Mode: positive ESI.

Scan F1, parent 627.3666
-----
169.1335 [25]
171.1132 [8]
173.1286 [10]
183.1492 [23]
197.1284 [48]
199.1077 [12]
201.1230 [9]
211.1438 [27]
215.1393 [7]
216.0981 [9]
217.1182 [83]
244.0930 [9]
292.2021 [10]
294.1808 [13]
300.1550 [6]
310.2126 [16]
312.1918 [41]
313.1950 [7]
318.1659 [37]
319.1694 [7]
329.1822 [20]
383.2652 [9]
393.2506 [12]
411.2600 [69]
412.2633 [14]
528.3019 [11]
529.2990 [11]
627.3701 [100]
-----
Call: Tentatively CCC(C)C(NC(=O)C1CCCN1C(=O)C(N)C(C)C)C(=O)NC(C(=O)N1CCCC1C(=O)NC(C(=O)O)C(C)O)C(C)O or a related isomer (C29H50N6O9, [M+H]+). (p = 0.52). RT = 244 s.
Structure candidates for C29H50N6O9 [M+H]+, most likely first: CCC(C)C(NC(=O)C1CCCN1C(=O)C(N)C(C)C)C(=O)NC(C(=O)N1CCCC1C(=O)NC(C(=O)O)C(C)O)C(C)O, p=26%; CC(C)CC(NC(=O)C1CCCN1C(=O)C(N)C(C)C)C(=O)NC(C(=O)N1CCCC1C(=O)NC(C(=O)O)C(C)O)C(C)O (in silico), p=6%; something else, p=68%
Peak assignments: m/z 169.1335 C9H17N2O+; m/z 171.1132 C8H15N2O2+; m/z 173.1286 C8H17N2O2+; m/z 183.1492 C10H19N2O+; m/z 197.1284 C10H17N2O2+; m/z 199.1077 C9H15N2O3+; m/z 201.1230 C9H17N2O3+; m/z 211.1438 C11H19N2O2+; m/z 528.3019 C24H42N5O8+ (loss of C5H9NO); m/z 627.3701 C29H51N6O9+ (precursor)

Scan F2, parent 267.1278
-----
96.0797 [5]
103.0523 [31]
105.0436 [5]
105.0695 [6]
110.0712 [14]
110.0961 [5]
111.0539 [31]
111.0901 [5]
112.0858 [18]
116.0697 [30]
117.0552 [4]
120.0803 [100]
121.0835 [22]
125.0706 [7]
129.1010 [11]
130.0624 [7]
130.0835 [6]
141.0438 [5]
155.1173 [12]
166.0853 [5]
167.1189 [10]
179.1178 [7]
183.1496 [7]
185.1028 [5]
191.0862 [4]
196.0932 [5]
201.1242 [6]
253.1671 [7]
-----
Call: Low-mass fragments fit 167.1189 C9H15N2O+, 116.0697 C5H10NO2+. RT = 219 s

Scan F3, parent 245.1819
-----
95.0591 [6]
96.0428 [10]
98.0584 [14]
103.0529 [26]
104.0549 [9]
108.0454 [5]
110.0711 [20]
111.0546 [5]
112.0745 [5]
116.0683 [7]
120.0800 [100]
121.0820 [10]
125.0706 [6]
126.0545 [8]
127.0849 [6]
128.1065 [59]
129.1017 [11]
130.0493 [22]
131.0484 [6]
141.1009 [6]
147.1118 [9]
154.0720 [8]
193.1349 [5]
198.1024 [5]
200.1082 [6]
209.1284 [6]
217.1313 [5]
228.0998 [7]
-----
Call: Low-mass fragments fit 116.0683 C5H10NO2+. Tentative formulas, best first: C12H25N2O3+ 0.13. RT = 220 s

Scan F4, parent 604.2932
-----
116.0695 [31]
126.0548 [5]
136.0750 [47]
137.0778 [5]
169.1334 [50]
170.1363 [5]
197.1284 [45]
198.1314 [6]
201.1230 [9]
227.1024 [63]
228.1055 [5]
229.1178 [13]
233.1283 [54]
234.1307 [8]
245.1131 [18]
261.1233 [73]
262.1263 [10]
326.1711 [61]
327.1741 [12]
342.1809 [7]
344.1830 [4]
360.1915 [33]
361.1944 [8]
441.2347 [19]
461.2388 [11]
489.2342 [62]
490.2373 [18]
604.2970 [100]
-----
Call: Likely beta-casochemotide-1, CC(C)C(NC(=O)C1CCCN1C(=O)C(N)Cc1ccc(O)cc1)C(=O)NC(CCC(=O)O)C(=O)N1CCCC1C(=O)O or a close isomer (C29H41N5O9, [M+H]+). (p = 0.74). RT = 238 s.
Structure candidates for C29H41N5O9 [M+H]+, most likely first: beta-casochemotide-1, CC(C)C(NC(=O)C1CCCN1C(=O)C(N)Cc1ccc(O)cc1)C(=O)NC(CCC(=O)O)C(=O)N1CCCC1C(=O)O, p=74%; something else, p=26%
Peak assignments: m/z 116.0695 C5H10NO2+; m/z 126.0548 C6H8NO2+; m/z 136.0750 C8H10NO+; m/z 169.1334 C9H17N2O+; m/z 197.1284 C10H17N2O2+; m/z 201.1230 C9H17N2O3+; m/z 227.1024 C10H15N2O4+; m/z 229.1178 C10H17N2O4+; m/z 233.1283 C13H17N2O2+; m/z 342.1809 C19H24N3O3+; m/z 489.2342 C24H33N4O7+; m/z 604.2970 C29H42N5O9+ (precursor)

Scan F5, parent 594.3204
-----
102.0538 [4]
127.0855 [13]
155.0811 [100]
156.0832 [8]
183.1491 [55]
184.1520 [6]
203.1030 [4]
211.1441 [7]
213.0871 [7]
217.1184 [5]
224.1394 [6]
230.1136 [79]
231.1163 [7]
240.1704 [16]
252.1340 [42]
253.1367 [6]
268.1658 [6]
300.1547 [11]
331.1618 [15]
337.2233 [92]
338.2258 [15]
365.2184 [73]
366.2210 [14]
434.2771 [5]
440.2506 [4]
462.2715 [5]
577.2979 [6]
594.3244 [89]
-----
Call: Tentatively CCC(C)C(NC(=O)C1CCCN1C(=O)CNC(=O)C1CCCN1)C(=O)N1CCCC1C(=O)NC(CC(N)=O)C(=O)O or a related isomer (C27H43N7O8, [M+H]+). (p = 0.68). RT = 236 s.
Structure candidates for C27H43N7O8 [M+H]+, most likely first: CCC(C)C(NC(=O)C1CCCN1C(=O)CNC(=O)C1CCCN1)C(=O)N1CCCC1C(=O)NC(CC(N)=O)C(=O)O, p=68%; CC(C)CC(NC(=O)C1CCCN1C(=O)CNC(=O)C1CCCN1)C(=O)N1CCCC1C(=O)NC(CC(N)=O)C(=O)O (in silico), p=4%; something else, p=28%
Peak assignments: m/z 102.0538 C4H8NO2+; m/z 127.0855 C6H11N2O+; m/z 155.0811 C7H11N2O2+; m/z 183.1491 C10H19N2O+; m/z 211.1441 C11H19N2O2+; m/z 240.1704 C12H22N3O2+; m/z 462.2715 C23H36N5O5+; m/z 577.2979 C27H41N6O8+ (loss of NH3); m/z 594.3244 C27H44N7O8+ (precursor)

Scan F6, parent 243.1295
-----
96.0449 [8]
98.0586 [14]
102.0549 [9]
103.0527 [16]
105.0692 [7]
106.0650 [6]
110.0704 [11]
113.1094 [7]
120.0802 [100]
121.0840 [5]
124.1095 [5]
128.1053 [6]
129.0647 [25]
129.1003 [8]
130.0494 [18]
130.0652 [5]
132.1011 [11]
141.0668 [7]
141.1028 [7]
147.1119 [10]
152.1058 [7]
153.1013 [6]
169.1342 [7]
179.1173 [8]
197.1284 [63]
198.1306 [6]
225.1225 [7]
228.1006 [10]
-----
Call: Tentative composition C11H19N2O4+. A better scan would help confirm this. (p = 0.81). RT = 207 s.
Structure candidates for C11H18N2O4 [M+H]+, most likely first: Pyroglutamylleucine, CC(C)CC(NC(=O)C1CCC(=O)N1)C(=O)O, p=8%; CC(C)CC1NC(=O)C(CCC(=O)O)NC1=O, p=4%; something else, p=88%
Peak assignments: m/z 96.0449 C5H6NO+; m/z 98.0586 C5H8NO+; m/z 102.0549 C4H8NO2+; m/z 103.0527 C8H7+; m/z 105.0692 C8H9+; m/z 106.0650 C7H8N+; m/z 124.1095 C8H14N+; m/z 128.1053 C7H14NO+; m/z 129.0647 C5H9N2O2+; m/z 129.1003 C6H13N2O+; m/z 130.0494 C5H8NO3+; m/z 132.1011 C6H14NO2+; m/z 141.0668 C6H9N2O2+; m/z 141.1028 C7H13N2O+; m/z 147.1119 C6H15N2O2+ (loss of C5H4O2); m/z 152.1058 C9H14NO+ (loss of C2H5NO3); m/z 153.1013 C8H13N2O+ (loss of C3H6O3); m/z 169.1342 C9H17N2O+ (loss of C2H2O3); m/z 179.1173 C10H15N2O+ (loss of CH2O2 + H2O); m/z 197.1284 C10H17N2O2+ (loss of CH2O2); m/z 225.1225 C11H17N2O3+ (loss of H2O)

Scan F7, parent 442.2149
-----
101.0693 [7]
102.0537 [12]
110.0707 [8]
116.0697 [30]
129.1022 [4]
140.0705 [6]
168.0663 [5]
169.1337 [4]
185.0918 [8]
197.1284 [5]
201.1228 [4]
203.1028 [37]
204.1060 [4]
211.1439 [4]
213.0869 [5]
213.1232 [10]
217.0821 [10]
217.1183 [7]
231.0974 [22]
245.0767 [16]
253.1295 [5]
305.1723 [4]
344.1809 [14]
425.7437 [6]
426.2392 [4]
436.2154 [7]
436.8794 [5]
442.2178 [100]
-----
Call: Low-mass fragments fit 116.0697 C5H10NO2+, 102.0537 C4H8NO2+, 101.0693 C4H9N2O+. RT = 244 s

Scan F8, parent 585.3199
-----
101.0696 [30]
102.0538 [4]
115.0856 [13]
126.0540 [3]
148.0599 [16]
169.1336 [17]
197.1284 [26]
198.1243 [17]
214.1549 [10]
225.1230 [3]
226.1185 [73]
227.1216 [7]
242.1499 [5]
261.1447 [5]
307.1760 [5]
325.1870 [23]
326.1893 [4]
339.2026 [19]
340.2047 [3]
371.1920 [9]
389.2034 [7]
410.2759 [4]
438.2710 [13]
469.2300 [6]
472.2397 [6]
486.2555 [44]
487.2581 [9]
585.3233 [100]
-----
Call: Tentatively CC(C)CC(NC(=O)C(CCC(N)=O)NC(=O)C1CCCN1C(=O)C(N)C(C)C)C(=O)NC(CCC(=O)O)C(=O)O or a related isomer (C26H44N6O9, [M+H]+). Likely class: Polypeptides. (p = 0.52). RT = 242 s.
Structure candidates for C26H44N6O9 [M+H]+, most likely first: CC(C)CC(NC(=O)C(CCC(N)=O)NC(=O)C1CCCN1C(=O)C(N)C(C)C)C(=O)NC(CCC(=O)O)C(=O)O, p=22%; CCC(C)C(NC(=O)C(CCC(N)=O)NC(=O)C1CCCN1C(=O)C(N)C(C)C)C(=O)NC(CCC(=O)O)C(=O)O (in silico), p=4%; something else, p=74%
Peak assignments: m/z 101.0696 C4H9N2O+; m/z 102.0538 C4H8NO2+; m/z 115.0856 C5H11N2O+; m/z 126.0540 C6H8NO2+; m/z 169.1336 C9H17N2O+; m/z 197.1284 C10H17N2O2+; m/z 214.1549 C10H20N3O2+; m/z 225.1230 C11H17N2O3+; m/z 226.1185 C10H16N3O3+; m/z 371.1920 C16H27N4O6+; m/z 469.2300 C21H33N4O8+; m/z 486.2555 C21H36N5O8+ (loss of C5H9NO); m/z 585.3233 C26H45N6O9+ (precursor)

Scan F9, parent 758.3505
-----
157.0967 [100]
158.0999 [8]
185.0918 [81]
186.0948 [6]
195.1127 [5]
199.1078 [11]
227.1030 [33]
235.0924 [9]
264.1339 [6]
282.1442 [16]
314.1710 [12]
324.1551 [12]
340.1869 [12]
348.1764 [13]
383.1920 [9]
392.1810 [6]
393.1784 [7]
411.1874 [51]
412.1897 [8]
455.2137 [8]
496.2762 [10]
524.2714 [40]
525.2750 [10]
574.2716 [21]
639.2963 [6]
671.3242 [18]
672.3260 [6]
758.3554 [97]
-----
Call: Tentative composition C32H52N7O14+. (p = 0.68). RT = 228 s.
Peak assignments: m/z 157.0967 C7H13N2O2+; m/z 185.0918 C8H13N2O3+; m/z 195.1127 C10H15N2O2+; m/z 199.1078 C9H15N2O3+; m/z 639.2963 C28H43N6O11+; m/z 671.3242 C29H47N6O12+ (loss of C3H5NO2); m/z 758.3554 C32H52N7O14+ (precursor)

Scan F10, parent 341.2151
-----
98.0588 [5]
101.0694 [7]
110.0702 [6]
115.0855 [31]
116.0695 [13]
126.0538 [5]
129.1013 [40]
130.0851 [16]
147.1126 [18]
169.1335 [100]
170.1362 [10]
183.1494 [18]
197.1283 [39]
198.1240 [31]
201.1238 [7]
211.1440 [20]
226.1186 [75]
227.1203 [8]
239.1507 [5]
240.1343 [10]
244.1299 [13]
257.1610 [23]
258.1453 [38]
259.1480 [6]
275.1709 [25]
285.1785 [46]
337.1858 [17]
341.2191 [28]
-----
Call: Likely formula C16H28N4O4 ([M+H]+, ion C16H29N4O4+). A better scan would help confirm this. (p = 0.84). RT = 221 s.
Structure candidates for C16H28N4O4 [M+H]+, most likely first: Pro-Lys-Pro, NCCCCC(NC(=O)C1CCCN1)C(=O)N1CCCC1C(=O)O, p=36%; prolylprolyllysine, NCCCCC(NC(=O)C1CCCN1C(=O)C1CCCN1)C(=O)O, p=4%; something else, p=60%
Peak assignments: m/z 98.0588 C5H8NO+; m/z 101.0694 C4H9N2O+; m/z 110.0702 C5H8N3+; m/z 115.0855 C5H11N2O+; m/z 116.0695 C5H10NO2+; m/z 126.0538 C6H8NO2+; m/z 129.1013 C6H13N2O+; m/z 130.0851 C6H12NO2+; m/z 147.1126 C6H15N2O2+; m/z 169.1335 C9H17N2O+; m/z 183.1494 C10H19N2O+; m/z 197.1283 C10H17N2O2+; m/z 211.1440 C11H19N2O2+; m/z 239.1507 C11H19N4O2+; m/z 240.1343 C11H18N3O3+; m/z 285.1785 C14H25N2O4+ (loss of C2H4N2); m/z 341.2191 C16H29N4O4+ (precursor)

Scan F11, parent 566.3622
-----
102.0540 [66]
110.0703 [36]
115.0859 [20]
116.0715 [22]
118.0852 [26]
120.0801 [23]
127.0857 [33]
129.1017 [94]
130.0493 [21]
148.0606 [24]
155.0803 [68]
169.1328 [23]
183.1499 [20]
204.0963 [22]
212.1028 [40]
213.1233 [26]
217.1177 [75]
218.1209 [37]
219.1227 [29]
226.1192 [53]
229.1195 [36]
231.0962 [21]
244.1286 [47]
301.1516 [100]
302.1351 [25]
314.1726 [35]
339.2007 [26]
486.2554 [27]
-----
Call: Low-mass fragments fit 118.0852 C5H12NO2+, 116.0715 C5H10NO2+, 115.0859 C5H11N2O+, 102.0540 C4H8NO2+. RT = 235 s

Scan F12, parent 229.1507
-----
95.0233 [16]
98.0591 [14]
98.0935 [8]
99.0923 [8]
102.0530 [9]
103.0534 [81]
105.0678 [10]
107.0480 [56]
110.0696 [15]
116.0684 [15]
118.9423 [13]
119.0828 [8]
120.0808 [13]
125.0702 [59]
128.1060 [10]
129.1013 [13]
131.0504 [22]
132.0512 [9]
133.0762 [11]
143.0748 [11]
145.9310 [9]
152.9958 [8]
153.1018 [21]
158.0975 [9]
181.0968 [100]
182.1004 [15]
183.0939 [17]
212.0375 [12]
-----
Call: Tentative composition C11H21N2O3+. A better scan would help confirm this. (p = 0.74). RT = 214 s.
Peak assignments: m/z 95.0233 C4H3N2O+; m/z 98.0591 C5H8NO+; m/z 99.0923 C5H11N2+; m/z 102.0530 C4H8NO2+; m/z 103.0534 C8H7+; m/z 105.0678 C8H9+; m/z 107.0480 C7H7O+; m/z 116.0684 C5H10NO2+; m/z 125.0702 C6H9N2O+; m/z 128.1060 C7H14NO+; m/z 129.1013 C6H13N2O+; m/z 133.0762 C8H9N2+ (loss of C3H12O3); m/z 153.1018 C8H13N2O+ (loss of C3H8O2); m/z 181.0968 C9H13N2O2+ (loss of C2H8O)

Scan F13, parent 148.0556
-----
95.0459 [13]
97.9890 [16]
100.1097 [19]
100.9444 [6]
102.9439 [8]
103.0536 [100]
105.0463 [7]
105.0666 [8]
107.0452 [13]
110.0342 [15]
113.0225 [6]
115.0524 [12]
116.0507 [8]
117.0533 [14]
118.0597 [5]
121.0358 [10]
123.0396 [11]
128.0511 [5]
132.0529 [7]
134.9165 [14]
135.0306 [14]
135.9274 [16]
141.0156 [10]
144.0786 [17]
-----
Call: Unknown. RT = 233 s

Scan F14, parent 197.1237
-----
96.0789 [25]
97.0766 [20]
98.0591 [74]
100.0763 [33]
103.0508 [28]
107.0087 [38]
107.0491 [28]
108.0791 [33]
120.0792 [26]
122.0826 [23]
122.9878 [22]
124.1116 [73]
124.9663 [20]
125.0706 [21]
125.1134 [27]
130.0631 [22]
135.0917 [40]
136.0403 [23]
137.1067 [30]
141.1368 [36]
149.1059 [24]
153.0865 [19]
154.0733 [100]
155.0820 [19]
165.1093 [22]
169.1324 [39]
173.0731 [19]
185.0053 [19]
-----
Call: Low-mass fragments fit 141.1368 C8H17N2+. RT = 209 s

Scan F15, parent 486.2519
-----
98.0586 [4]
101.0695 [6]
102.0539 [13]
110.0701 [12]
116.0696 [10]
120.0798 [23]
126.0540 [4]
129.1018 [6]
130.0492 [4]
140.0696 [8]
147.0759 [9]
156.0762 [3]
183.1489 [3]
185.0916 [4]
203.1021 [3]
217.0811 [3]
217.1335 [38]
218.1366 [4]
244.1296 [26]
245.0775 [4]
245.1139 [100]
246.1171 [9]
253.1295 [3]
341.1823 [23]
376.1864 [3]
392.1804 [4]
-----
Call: Low-mass fragments fit 116.0696 C5H10NO2+, 102.0539 C4H8NO2+, 101.0695 C4H9N2O+. RT = 241 s

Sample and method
Species: Photorhabdus or Xenorhabdus
Mass spectrometer: impact
Preparation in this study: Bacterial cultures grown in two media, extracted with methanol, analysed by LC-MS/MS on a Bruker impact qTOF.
Sample metadata: material: bacterial culture extract; extract: methanol; method: Bruker impact qTOF LC-MS/MS
Dataset: PhotoXeno Thai screen
